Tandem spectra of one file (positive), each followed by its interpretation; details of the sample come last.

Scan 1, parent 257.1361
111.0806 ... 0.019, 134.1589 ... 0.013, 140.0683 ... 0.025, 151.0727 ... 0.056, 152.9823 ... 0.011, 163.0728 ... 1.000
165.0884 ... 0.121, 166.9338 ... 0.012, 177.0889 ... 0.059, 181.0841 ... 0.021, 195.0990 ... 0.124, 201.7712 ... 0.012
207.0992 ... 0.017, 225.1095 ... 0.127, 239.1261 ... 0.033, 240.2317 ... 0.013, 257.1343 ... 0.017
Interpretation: Ranked ion formulas (unconfirmed): C11H22NaO5+, score 0.43. Losses from the precursor: CH4O to 225.1095. Eluted at 2.5 min.

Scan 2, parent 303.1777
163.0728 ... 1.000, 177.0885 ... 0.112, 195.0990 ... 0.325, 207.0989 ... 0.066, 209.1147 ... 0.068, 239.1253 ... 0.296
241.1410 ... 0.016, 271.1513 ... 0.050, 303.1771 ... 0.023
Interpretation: Ion formula probably C11H23N6O4+. (p = 0.69). Eluted at 2.5 min.
Peaks:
  303.1771: precursor
  271.1513: C10H19N6O3+
  239.1253: C9H15N6O2+
  209.1147: C8H13N6O+
  207.0989: C8H11N6O+
  163.0728: C6H7N6+

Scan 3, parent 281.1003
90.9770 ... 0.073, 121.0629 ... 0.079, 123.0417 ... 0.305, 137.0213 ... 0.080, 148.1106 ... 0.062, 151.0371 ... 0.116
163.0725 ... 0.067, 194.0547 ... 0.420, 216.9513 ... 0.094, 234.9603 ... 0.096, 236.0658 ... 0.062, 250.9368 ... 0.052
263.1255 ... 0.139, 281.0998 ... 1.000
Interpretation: Ion formula probably C12H18NaO6+. Another ion of the same compound would help confirm this. (p = 0.62). Eluted at 2.7 min.
Peaks:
  281.0998: precursor
  236.0658: C10H13NaO5+•
  163.0725: C8H12NaO2+
  151.0371: C6H8NaO3+
  137.0213: C5H6NaO3+
  123.0417: C5H8NaO2+
  121.0629: C6H10NaO+

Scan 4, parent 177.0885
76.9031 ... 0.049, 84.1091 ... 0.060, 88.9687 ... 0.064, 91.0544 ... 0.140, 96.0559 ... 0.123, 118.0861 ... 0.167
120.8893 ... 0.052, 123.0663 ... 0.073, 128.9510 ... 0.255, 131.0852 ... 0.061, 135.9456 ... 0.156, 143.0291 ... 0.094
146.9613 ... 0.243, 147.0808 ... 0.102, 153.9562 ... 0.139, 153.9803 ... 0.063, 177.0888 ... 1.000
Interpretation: Small ions: 118.0861 C5H12NO2+, 96.0559 C4H6N3+. Eluted at 2.8 min.

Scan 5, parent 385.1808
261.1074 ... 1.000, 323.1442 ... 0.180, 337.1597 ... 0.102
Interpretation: Ion formula probably C13H26N6NaO6+. (p = 0.67). Eluted at 2.8 min.
Peaks:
  337.1597: C12H22N6NaO4+
  323.1442: C11H20N6NaO4+
  261.1074: C8H15N5O5+•
Ranked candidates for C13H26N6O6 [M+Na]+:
  COCN(COC)c1nc(N(CO)CO)nc(N(COC)COC)n1, p=0.32
  COCN(CO)c1nc(N(CO)COC)nc(N(COC)COC)n1, p=0.12
  none of these, p=0.56

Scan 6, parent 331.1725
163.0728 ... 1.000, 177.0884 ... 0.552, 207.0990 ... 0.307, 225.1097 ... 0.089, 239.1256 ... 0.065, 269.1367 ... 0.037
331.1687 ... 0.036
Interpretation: Ion formula probably C12H23N6O5+. (p = 0.78). Eluted at 2.8 min.
Peaks:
  239.1256: C9H15N6O2+
  225.1097: C8H13N6O2+
  177.0884: C7H9N6+
  163.0728: C6H7N6+
Ranked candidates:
  COCN(COC)c1nc(NC=O)nc(N(COC)COC)n1 as [M+H]+, p=0.08
  COCN(CO)c1nc(N(CO)COC)nc(N(CO)COC)n1 as [M+H-H2O]+, p=0.06
  COCN(CO)c1nc(N(CO)CO)nc(N(COC)COC)n1 as [M+H-H2O]+, p=0.03
  none of these, p=0.83

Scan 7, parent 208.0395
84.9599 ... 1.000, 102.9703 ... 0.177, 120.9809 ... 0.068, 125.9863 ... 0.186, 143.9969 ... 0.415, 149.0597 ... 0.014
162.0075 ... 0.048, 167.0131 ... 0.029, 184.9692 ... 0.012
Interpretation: Likely calcium adduct ion: CaC7H10N3O2+. (p = 0.80). Eluted at 2.9 min.

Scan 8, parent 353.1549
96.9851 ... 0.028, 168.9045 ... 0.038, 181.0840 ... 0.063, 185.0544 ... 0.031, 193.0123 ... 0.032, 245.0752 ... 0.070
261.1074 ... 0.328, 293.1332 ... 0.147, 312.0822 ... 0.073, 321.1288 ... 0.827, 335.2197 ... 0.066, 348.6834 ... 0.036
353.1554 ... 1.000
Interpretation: Losses from the precursor: CH4O to 321.1288, C2H4O2 to 293.1332. Eluted at 3.0 min.

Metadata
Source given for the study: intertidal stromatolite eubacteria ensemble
Mass spectrometer: Q Exactive
Preparation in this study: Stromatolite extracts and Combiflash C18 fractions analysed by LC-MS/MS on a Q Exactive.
Setting: intertidal pool
Dataset: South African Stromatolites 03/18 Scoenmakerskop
